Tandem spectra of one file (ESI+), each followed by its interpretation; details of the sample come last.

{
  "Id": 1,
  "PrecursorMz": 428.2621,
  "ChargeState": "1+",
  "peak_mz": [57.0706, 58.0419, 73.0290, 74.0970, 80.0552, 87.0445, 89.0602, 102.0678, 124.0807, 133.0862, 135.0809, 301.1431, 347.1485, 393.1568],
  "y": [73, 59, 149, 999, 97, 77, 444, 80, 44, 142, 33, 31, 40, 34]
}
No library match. Ranked ion formulas (unconfirmed): C20H39NNaO7+ (score 0.16, explains 65%). By mass alone: 133.0862 C6H13O3+, 89.0602 C4H9O2+, 87.0445 C4H7O2+, 74.0970 C4H12N+, 73.0290 C3H5O2+. Possible markers: 89.0602 (polyethylene glycol unit). Observed at 4.7 min.

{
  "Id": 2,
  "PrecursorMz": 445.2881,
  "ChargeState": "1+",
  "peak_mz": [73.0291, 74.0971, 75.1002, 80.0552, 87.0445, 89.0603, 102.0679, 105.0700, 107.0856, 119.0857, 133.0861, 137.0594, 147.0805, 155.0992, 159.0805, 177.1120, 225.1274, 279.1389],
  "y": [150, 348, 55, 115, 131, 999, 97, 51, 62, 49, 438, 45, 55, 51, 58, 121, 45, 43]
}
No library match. Formula: undetermined. By mass alone: 159.0805 C11H11O+, 147.0805 C10H11O+, 133.0861 C6H13O3+, 107.0856 C8H11+, 105.0700 C8H9+, 89.0603 C4H9O2+, 87.0445 C4H7O2+, 74.0971 C4H12N+, 73.0291 C3H5O2+. Possible markers: 133.0861 (polyethylene glycol unit), 89.0603 (polyethylene glycol unit). Observed at 4.7 min.

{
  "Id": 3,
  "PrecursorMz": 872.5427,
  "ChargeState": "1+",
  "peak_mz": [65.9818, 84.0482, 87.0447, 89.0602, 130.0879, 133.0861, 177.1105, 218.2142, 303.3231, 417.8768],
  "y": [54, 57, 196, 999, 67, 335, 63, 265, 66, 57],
  "ann": ["", "", "C4H7O2+", "C4H9O2+", "", "C6H13O3+", "", "", "", ""]
}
Likely OCCOCCOCCOCCOCCOCCOCCOCCOCCOCCOCCOCCOCCOCCOCCOCCOCCOCCOCCO (C38H78O20, [M+NH4]+). Class: Organooxygen compounds. Estimated probability 0.71. Observed at 4.7 min.
Ranked candidates for C38H78O20 [M+NH4]+: OCCOCCOCCOCCOCCOCCOCCOCCOCCOCCOCCOCCOCCOCCOCCOCCOCCOCCOCCO (0.71); something else (0.29)

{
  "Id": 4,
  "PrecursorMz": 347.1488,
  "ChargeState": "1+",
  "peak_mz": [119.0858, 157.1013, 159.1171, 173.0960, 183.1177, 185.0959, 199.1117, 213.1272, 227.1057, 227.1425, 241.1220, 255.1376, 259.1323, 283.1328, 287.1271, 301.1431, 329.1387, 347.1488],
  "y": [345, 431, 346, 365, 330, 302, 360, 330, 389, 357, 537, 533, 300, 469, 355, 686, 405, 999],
  "ann": ["C9H11+", "C12H13+", "C12H15+", "C12H13O+", "C14H15+", "C13H13O+", "C14H15O+", "C15H17O+", "", "", "C16H17O2+", "", "", "C18H19O3+ (loss of CH2O2 + H2O)", "", "", "C19H21O5+ (loss of H2O)", "C19H23O6+ precursor"]
}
C19H23O6+; most likely C19H22O6 as [M+H]+. No structure assigned. Estimated probability 0.81. Observed at 4.7 min.

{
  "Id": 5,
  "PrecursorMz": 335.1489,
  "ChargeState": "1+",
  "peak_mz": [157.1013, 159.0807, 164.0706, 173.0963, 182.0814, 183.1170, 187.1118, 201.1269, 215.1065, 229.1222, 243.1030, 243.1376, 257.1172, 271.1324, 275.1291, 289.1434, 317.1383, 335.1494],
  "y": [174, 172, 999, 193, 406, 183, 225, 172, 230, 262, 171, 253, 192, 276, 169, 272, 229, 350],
  "ann": ["C12H13+", "C11H11O+", "", "C12H13O+", "", "C14H15+", "C13H15O+", "", "C14H15O2+", "C15H17O2+", "C15H15O3+ (loss of C3H8O3)", "", "C16H17O3+ (loss of C2H6O3)", "", "C16H19O4+ (loss of C2H4O2)", "C17H21O4+ (loss of CH2O2)", "C18H21O5+ (loss of H2O)", "C18H23O6+ precursor"]
}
C18H23O6+; most likely C18H22O6 as [M+H]+. No structure assigned. Estimated probability 0.76. Observed at 4.7 min.

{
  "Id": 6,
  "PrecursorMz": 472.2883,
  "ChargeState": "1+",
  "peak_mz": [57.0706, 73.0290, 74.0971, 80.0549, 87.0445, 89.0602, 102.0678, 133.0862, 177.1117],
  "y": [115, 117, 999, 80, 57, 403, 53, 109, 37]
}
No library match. Ranked ion formulas (unconfirmed): C22H43NNaO8+ (score 0.09, explains 76%). By mass alone: 133.0862 C6H13O3+, 89.0602 C4H9O2+, 87.0445 C4H7O2+, 74.0971 C4H12N+, 73.0290 C3H5O2+. Possible markers: 89.0602 (polyethylene glycol unit). Observed at 4.8 min.

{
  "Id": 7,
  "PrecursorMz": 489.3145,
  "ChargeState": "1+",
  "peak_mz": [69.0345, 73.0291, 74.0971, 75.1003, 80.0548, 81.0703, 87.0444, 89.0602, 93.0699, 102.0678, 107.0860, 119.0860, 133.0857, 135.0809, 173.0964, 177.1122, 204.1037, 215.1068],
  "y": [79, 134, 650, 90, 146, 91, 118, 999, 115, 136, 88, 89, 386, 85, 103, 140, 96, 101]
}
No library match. Formula: undetermined. By mass alone: 135.0809 C9H11O+, 119.0860 C9H11+, 107.0860 C8H11+, 93.0699 C7H9+, 89.0602 C4H9O2+, 87.0444 C4H7O2+, 81.0703 C6H9+, 74.0971 C4H12N+, 73.0291 C3H5O2+. Possible markers: 89.0602 (polyethylene glycol unit). Observed at 4.9 min.

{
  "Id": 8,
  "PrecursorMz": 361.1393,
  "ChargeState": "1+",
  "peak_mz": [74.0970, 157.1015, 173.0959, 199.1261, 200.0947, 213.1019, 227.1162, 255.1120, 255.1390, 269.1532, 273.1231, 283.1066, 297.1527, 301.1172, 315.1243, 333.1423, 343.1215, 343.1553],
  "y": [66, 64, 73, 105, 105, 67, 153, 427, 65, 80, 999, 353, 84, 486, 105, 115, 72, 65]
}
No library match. Formula: undetermined. By mass alone: 157.1015 C12H13+, 74.0970 C4H12N+. Observed at 4.9 min.

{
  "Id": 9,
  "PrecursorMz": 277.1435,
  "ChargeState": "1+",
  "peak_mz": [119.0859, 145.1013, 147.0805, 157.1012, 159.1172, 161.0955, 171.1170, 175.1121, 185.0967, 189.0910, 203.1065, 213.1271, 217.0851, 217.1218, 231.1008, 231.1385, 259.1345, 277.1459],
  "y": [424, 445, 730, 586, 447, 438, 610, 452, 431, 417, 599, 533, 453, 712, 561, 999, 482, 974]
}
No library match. Formula: undetermined. Losses from the precursor: H2O to 259.1345, CH2O2 to 231.1385, CH2O2 + H2O to 213.1271, C5H8O4 to 145.1013. By mass alone: 171.1170 C13H15+, 159.1172 C12H15+, 157.1012 C12H13+, 147.0805 C10H11O+, 145.1013 C11H13+, 119.0859 C9H11+. Observed at 4.9 min.

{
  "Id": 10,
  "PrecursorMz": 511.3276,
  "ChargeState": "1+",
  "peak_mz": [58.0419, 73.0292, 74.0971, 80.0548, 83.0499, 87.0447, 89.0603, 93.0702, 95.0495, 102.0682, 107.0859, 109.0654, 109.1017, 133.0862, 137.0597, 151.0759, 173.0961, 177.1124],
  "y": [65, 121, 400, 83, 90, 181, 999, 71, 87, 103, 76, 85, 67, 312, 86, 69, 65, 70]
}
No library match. Formula: undetermined. By mass alone: 173.0961 C12H13O+, 151.0759 C9H11O2+, 133.0862 C6H13O3+, 109.1017 C8H13+, 109.0654 C7H9O+, 107.0859 C8H11+, 95.0495 C6H7O+, 93.0702 C7H9+, 89.0603 C4H9O2+, 87.0447 C4H7O2+, 74.0971 C4H12N+. Possible markers: 133.0862 (polyethylene glycol unit), 89.0603 (polyethylene glycol unit). Observed at 4.9 min.

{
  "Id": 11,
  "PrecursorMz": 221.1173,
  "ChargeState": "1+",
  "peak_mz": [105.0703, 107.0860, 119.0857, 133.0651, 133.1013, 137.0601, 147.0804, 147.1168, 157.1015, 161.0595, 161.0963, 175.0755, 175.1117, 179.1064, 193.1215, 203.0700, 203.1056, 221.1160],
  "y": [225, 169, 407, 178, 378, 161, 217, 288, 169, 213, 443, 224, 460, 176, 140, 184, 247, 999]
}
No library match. Formula: undetermined. Losses from the precursor: CH2O2 to 175.1117, C2H6O to 175.0755, C2H4O2 to 161.0963, C2H2O3 to 147.1168. By mass alone: 161.0963 C11H13O+, 157.1015 C12H13+, 147.1168 C11H15+, 147.0804 C10H11O+, 137.0601 C8H9O2+, 133.1013 C10H13+, 119.0857 C9H11+, 107.0860 C8H11+, 105.0703 C8H9+. Observed at 5.0 min.

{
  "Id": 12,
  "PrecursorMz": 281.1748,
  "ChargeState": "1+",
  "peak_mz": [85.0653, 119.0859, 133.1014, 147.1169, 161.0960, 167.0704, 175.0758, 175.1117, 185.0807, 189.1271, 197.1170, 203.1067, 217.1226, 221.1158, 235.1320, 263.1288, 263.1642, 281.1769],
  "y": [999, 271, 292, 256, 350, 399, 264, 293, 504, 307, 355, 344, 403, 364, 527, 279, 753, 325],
  "ann": ["C5H9O+", "C9H11+", "C10H13+", "C11H15+", "C11H13O+", "C9H11O3+", "", "C12H15O+", "C9H13O4+ (loss of C7H12)", "C13H17O+ (loss of C3H8O3)", "C11H17O3+ (loss of C5H8O)", "C13H15O2+ (loss of C3H10O2)", "C14H17O2+ (loss of C2H8O2)", "", "", "", "C16H23O3+ (loss of H2O)", "C16H25O4+ precursor"]
}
C16H25O4+; most likely C16H24O4 as [M+H]+. No structure assigned. Estimated probability 0.84. Observed at 5.0 min.

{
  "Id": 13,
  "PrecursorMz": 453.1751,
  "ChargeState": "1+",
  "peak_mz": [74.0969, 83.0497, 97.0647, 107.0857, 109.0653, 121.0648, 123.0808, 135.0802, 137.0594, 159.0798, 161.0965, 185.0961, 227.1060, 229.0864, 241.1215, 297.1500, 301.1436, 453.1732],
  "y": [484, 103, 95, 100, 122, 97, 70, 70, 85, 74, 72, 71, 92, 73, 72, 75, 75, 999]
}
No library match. Formula: undetermined. By mass alone: 123.0808 C8H11O+, 121.0648 C8H9O+, 109.0653 C7H9O+, 107.0857 C8H11+, 97.0647 C6H9O+, 83.0497 C5H7O+, 74.0969 C4H12N+. Observed at 5.0 min.

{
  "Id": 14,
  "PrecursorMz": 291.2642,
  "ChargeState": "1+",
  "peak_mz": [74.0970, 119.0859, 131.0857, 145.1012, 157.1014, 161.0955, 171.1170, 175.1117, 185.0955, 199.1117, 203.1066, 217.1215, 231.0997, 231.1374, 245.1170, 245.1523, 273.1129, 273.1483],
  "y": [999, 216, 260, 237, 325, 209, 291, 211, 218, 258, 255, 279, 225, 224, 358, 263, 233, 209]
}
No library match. Formula: undetermined. By mass alone: 74.0970 C4H12N+. Observed at 5.0 min.

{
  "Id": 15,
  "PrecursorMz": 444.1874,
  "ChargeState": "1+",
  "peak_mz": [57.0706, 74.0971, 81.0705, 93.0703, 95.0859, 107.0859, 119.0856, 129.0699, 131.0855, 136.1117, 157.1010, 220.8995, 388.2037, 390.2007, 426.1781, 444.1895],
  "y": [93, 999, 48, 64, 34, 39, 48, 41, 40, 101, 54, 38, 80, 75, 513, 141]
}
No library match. Formula: undetermined. Losses from the precursor: H2O to 426.1781. By mass alone: 93.0703 C7H9+, 74.0971 C4H12N+. Observed at 5.1 min.

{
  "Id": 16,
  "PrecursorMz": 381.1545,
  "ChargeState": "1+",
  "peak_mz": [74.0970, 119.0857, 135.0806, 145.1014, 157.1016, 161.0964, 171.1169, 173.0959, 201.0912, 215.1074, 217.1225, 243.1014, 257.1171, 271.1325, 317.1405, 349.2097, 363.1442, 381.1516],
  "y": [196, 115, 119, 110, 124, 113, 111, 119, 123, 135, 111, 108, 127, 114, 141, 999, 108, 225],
  "ann": ["", "C9H11+", "C9H11O+", "C11H13+", "C12H13+", "C11H13O+", "C13H15+", "C12H13O+", "C13H13O2+", "C14H15O2+", "C14H17O2+", "C15H15O3+", "C16H17O3+", "", "", "", "C19H23O7+ (loss of H2O)", "C19H25O8+ precursor"]
}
C19H25O8+; most likely C19H24O8 as [M+H]+. No structure assigned. Estimated probability 0.91. Observed at 5.1 min.

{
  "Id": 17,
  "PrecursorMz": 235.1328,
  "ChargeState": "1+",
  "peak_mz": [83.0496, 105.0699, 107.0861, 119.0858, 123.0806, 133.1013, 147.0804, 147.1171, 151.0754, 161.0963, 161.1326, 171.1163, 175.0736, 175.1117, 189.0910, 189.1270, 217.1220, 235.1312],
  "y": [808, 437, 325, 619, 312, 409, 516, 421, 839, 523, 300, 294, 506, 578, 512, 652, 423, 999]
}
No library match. Formula: undetermined. Losses from the precursor: H2O to 217.1220, CH2O2 to 189.1270, C2H6O to 189.0910, C2H4O2 to 175.1117. By mass alone: 161.1326 C12H17+, 161.0963 C11H13O+, 147.1171 C11H15+, 147.0804 C10H11O+, 133.1013 C10H13+, 123.0806 C8H11O+, 119.0858 C9H11+, 107.0861 C8H11+, 105.0699 C8H9+, 83.0496 C5H7O+. Observed at 5.2 min.

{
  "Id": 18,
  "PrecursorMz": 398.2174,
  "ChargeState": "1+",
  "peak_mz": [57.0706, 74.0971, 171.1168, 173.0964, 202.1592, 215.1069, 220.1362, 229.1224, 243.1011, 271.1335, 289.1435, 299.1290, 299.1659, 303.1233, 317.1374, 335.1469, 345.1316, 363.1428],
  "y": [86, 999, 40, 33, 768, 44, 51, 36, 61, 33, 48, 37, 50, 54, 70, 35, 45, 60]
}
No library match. Ranked ion formulas (unconfirmed): C20H32NO7+ (score 0.71, explains 64%). If C20H32NO7+: fragments: 303.1233 C17H19O5+, 299.1659 C19H23O3+, 289.1435 C17H21O4+, 215.1069 C14H15O2+, 202.1592 C14H20N+, 171.1168 C13H15+, 57.0706 C4H9+. Observed at 5.2 min.

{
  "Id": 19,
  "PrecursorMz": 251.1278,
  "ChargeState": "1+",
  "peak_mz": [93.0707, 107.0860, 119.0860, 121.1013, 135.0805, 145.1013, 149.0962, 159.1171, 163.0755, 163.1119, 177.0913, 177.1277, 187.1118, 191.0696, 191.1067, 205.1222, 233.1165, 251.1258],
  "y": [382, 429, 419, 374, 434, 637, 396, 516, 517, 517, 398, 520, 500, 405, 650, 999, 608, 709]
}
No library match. Formula: undetermined. Losses from the precursor: CH2O2 to 205.1222, C2H4O2 to 191.1067, CH2O2 + H2O to 187.1118, C2H2O3 to 177.1277. By mass alone: 163.1119 C11H15O+, 159.1171 C12H15+, 149.0962 C10H13O+, 145.1013 C11H13+, 135.0805 C9H11O+, 121.1013 C9H13+, 119.0860 C9H11+, 107.0860 C8H11+. Observed at 5.2 min.

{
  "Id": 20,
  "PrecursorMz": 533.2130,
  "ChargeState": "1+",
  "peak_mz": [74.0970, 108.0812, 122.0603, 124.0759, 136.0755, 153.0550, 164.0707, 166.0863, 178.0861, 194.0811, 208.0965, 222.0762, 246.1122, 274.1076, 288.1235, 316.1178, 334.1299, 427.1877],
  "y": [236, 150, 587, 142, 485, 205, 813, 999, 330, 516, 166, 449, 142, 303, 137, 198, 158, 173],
  "ann": ["C4H12N+", "C7H10N+", "C7H8NO+", "C7H10NO+", "C8H10NO+", "C8H9O3+", "C9H10NO2+", "C9H12NO2+", "C10H12NO2+", "C10H12NO3+", "C11H14NO3+", "C11H12NO4+", "C14H16NO3+", "C15H16NO4+", "C16H18NO4+", "", "C17H20NO6+", "C23H27N2O6+"]
}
C26H33N2O10+; most likely C26H32N2O10 as [M+H]+. No structure assigned. Estimated probability 0.77. Observed at 5.3 min.
Ranked candidates for C26H32N2O10 [M+H]+: COC(=O)CN(CC(=O)OC)c1ccccc1OCCOc1ccccc1N(CC(=O)OC)CC(=O)OC (0.41); something else (0.59)

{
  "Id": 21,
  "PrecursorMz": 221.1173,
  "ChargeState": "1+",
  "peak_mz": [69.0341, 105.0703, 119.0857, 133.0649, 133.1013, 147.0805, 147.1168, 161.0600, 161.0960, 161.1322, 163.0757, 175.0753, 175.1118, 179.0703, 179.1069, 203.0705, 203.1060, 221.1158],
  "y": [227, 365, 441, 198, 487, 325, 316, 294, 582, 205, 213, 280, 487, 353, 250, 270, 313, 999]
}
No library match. Formula: undetermined. Losses from the precursor: C3H6 to 179.0703, CH2O2 to 175.1118, C2H4O2 to 161.0960, C2H2O3 to 147.1168. By mass alone: 147.1168 C11H15+, 147.0805 C10H11O+, 133.1013 C10H13+, 133.0649 C9H9O+, 119.0857 C9H11+, 105.0703 C8H9+, 69.0341 C4H5O+. Observed at 5.3 min.

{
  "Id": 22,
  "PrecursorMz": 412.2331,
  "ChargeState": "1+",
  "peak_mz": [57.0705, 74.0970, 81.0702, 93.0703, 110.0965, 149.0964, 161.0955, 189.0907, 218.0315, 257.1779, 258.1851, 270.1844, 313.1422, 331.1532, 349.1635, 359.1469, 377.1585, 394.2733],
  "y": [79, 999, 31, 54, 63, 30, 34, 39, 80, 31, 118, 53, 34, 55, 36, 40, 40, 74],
  "ann": ["C4H9+", "C4H12N+", "", "C7H9+", "C7H12N+", "", "", "", "", "", "C17H24NO+", "", "", "", "", "", "", ""]
}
Ion formula probably C21H34NO7+. Estimated probability 0.83. Observed at 5.3 min.

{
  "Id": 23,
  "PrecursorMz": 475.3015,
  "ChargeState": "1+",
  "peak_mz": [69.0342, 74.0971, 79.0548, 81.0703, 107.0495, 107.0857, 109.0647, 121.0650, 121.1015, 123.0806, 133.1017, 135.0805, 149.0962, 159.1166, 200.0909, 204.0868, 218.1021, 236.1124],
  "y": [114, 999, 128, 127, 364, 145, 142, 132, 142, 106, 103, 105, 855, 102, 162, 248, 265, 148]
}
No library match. Formula: undetermined. By mass alone: 149.0962 C10H13O+, 135.0805 C9H11O+, 133.1017 C10H13+, 123.0806 C8H11O+, 121.1015 C9H13+, 121.0650 C8H9O+, 109.0647 C7H9O+, 107.0857 C8H11+, 107.0495 C7H7O+, 81.0703 C6H9+, 79.0548 C6H7+, 74.0971 C4H12N+. Observed at 5.5 min.

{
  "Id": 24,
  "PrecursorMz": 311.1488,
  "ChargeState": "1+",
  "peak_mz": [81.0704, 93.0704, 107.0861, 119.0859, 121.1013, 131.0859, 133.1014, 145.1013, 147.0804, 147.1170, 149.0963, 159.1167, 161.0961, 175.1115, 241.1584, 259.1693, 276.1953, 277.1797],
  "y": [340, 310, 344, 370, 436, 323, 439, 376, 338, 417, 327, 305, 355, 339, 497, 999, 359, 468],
  "ann": ["C6H9+", "C7H9+", "C8H11+", "C9H11+", "C9H13+", "C10H11+", "C10H13+", "C11H13+", "C10H11O+", "C11H15+", "C10H13O+", "C12H15+", "C11H13O+", "C12H15O+", "", "", "", ""]
}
Ion formula probably C16H23O6+. Estimated probability 0.82. Observed at 5.7 min.

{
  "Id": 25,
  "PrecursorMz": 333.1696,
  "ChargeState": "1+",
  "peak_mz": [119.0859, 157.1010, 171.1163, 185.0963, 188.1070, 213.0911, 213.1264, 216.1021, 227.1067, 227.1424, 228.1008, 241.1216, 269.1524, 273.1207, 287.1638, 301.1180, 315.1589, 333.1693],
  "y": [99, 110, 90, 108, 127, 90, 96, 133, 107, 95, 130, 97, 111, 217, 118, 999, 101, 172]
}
Composition C19H25O5+; not identified further. A better scan would help confirm this. Some main peaks are unassigned, so the spectrum may be mixed. Observed at 5.7 min.

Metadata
Source given for the study: environmental samples
Mass spectrometer: Q Exactive HF
Preparation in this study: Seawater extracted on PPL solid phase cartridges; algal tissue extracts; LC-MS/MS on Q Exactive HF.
Extract: PPL solid phase extraction
Water position: Mid_water
Setting: kelp forest site 2
Material: seawater dissolved organic matter
Dataset: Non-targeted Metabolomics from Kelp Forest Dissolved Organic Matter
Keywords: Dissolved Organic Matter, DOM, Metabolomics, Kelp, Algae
